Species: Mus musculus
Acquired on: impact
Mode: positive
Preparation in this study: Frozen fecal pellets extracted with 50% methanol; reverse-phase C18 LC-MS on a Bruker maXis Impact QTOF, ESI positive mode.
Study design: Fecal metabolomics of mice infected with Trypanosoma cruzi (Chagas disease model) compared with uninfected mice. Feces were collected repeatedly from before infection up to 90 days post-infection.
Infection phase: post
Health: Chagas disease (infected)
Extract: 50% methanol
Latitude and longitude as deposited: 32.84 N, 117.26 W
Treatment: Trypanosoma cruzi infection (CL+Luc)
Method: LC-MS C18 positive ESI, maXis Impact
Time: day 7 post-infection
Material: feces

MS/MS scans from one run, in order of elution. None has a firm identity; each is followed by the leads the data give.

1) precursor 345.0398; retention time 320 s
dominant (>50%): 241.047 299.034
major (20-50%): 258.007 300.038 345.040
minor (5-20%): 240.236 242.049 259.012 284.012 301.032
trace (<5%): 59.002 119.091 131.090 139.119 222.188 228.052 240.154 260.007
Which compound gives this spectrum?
Peaks explained: 299.034 C15H11N2OS2+, 258.007 C13H8NOS2+. Ion C16H13N2O3S2+, likely [M+H]+ of C16H12N2O3S2; structure open.
Chance of each structure for C16H12N2O3S2 [M+H]+: COc1ccc2c(ccc3nc(C4=NC(C(=O)O)CS4)sc32)c1 (in silico): 0.09; O=C(O)C1CSC(C2=NC3=CC(C=c4cc(O)ccc4=C3)S2)=N1: 0.03; not listed: 0.88

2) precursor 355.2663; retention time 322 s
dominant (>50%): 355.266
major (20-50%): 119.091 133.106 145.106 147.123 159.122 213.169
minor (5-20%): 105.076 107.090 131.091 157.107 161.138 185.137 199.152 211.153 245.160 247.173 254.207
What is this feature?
Composition C24H35O2+; not identified further. Much of the strong signal is not assigned to this ion.

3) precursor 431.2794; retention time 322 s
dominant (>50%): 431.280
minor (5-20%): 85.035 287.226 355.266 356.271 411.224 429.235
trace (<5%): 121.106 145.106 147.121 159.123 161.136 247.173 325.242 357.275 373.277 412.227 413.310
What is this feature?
Fragments: 325.242 C19H33O4+, 287.226 C16H31O4+. Composition C24H40NaO5+; not identified further.

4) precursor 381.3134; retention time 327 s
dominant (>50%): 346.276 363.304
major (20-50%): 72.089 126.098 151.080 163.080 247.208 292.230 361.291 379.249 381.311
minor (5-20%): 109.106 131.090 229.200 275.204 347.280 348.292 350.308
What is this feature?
Best ion formula, uncertain: C22H41N2O3+. A better scan would help confirm this. Much of the strong signal is not assigned to this ion.

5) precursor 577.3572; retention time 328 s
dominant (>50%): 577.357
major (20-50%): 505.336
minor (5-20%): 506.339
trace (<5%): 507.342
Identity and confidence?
Ion C27H54NaO11+, likely [M+Na]+ of C27H54O11; structure open. Likely class: Organooxygen compounds. This ion alone may not settle the call.

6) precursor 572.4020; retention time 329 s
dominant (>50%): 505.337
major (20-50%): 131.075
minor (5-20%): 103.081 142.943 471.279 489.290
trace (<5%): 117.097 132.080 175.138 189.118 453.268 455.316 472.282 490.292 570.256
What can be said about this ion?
Composition C27H58NO11+; not identified further. Likely class: Organooxygen compounds. A better scan would help confirm this.

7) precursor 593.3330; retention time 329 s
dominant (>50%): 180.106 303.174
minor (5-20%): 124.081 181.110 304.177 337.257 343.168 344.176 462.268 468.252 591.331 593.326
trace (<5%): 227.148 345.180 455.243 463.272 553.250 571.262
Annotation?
Fragments: 462.268 C29H36NO4+, 343.168 C19H23N2O4+. Composition C33H45N4O6+; not identified further.

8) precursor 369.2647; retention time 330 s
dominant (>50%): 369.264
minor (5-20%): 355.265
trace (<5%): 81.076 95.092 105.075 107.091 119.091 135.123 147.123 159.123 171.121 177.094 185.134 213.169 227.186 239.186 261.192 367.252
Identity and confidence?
Best ion formula, uncertain: C21H37O5+. This ion alone may not settle the call.

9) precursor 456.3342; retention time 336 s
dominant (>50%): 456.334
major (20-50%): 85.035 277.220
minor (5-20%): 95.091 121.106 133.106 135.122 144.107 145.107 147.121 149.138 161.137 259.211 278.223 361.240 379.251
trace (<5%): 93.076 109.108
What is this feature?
Assigned ions: 379.251 C22H35O5+, 361.240 C22H33O4+, 277.220 C18H29O2+. Best ion formula, uncertain: C25H46NO6+.

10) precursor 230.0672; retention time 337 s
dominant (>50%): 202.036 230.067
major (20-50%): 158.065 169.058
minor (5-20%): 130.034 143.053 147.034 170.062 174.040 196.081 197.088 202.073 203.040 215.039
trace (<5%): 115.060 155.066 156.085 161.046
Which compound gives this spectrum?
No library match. Candidate ion formulas, none certain: C10H16NOS2+ 0.42. Neutral losses: C2H4 to 202.036.

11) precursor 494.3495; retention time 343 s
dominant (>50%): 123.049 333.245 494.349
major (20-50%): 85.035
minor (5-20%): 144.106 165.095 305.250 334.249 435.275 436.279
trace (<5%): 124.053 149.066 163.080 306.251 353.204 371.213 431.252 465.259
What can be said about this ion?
Fragments: 435.275 C25H39O6+, 333.245 C21H33O3+, 305.250 C20H33O2+. Best ion formula, uncertain: C28H48NO6+.

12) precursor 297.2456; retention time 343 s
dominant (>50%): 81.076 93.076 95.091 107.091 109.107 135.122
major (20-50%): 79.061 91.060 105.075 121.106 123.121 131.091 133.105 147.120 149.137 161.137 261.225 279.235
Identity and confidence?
Main product ions: 279.235 C18H31O2+, 261.225 C18H29O+. Best ion formula, uncertain: C18H33O3+. Much of the strong signal is not assigned to this ion.

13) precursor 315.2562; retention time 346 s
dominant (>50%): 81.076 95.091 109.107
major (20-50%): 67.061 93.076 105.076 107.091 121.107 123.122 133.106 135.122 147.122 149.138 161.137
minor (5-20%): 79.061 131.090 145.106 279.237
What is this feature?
Ion C18H35O4+, likely [M+H]+ of C18H34O4; structure open. Much of the strong signal is not assigned to this ion.

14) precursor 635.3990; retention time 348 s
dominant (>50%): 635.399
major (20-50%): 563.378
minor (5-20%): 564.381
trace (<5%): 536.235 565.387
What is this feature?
Ion C30H60NaO12+, likely [M+Na]+ of C30H60O12; structure open. This ion alone may not settle the call.

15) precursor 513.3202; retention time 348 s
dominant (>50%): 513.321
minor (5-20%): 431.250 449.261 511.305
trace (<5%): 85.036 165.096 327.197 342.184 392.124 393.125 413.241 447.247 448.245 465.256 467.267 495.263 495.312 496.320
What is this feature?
Best ion formula, uncertain: C29H46NaO6+. A better scan would help confirm this.

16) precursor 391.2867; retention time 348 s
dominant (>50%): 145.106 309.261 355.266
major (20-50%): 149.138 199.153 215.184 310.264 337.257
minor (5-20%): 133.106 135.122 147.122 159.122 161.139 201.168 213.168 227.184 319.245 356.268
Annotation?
Composition C24H39O4+; not identified further. A better scan would help confirm this.

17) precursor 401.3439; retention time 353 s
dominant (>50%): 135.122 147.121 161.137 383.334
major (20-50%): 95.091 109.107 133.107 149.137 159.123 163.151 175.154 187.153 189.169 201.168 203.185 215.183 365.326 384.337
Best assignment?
Fragment formulas: 383.334 C27H43O+, 365.326 C27H41+. Composition C27H45O2+; not identified further. Much of the strong signal is not assigned to this ion.

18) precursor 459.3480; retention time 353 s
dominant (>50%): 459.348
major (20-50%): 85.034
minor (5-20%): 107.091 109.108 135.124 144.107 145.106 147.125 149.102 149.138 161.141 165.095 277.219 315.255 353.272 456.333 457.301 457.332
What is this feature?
Best ion formula, uncertain: C29H47O4+. A better scan would help confirm this.

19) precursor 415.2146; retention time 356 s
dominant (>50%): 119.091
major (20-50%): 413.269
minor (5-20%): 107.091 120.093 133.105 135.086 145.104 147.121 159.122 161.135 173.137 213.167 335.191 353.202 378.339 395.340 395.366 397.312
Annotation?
Best ion formula, uncertain: C24H31O6+.

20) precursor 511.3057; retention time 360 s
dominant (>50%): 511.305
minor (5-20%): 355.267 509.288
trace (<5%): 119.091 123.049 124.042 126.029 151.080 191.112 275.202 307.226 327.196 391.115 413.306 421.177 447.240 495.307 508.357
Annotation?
Assigned ions: 355.267 C24H35O2+, 275.202 C18H27O2+. Best ion formula, uncertain: C29H44NaO6+.

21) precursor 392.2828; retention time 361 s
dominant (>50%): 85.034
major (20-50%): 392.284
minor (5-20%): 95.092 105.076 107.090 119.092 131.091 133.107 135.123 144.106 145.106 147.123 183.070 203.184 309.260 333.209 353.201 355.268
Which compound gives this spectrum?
Best ion formula, uncertain: C23H38NO4+. A better scan would help confirm this. Much of the strong signal is not assigned to this ion.

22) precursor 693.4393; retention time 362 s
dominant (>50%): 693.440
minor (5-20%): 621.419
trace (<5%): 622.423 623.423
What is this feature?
Ion C33H66NaO13+, likely [M+Na]+ of C33H66O13; structure open. This ion alone may not settle the call.

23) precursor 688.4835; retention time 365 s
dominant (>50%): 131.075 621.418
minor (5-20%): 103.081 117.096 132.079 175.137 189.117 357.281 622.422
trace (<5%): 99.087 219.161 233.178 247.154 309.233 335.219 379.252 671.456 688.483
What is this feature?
Composition C33H70NO13+; not identified further. A better scan would help confirm this.

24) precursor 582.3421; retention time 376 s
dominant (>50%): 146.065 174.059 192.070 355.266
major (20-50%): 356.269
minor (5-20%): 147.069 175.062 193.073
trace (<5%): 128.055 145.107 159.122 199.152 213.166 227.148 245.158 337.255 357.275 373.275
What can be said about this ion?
Composition C34H48NO7+; not identified further. A better scan would help confirm this.

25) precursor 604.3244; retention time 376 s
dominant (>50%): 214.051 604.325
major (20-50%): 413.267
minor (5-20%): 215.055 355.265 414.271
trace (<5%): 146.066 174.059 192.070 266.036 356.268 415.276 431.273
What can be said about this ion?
Best ion formula, uncertain: C34H47NNaO7+.
Chance of each structure for C34H47NO7 [M+Na]+: CC(CCC(=O)O)C1CCC2C3C(O)CC4CC(OC(=O)CC5C(=O)Nc6ccccc65)CCC4(C)C3CC(O)C12C (in silico): 0.23; not listed: 0.77
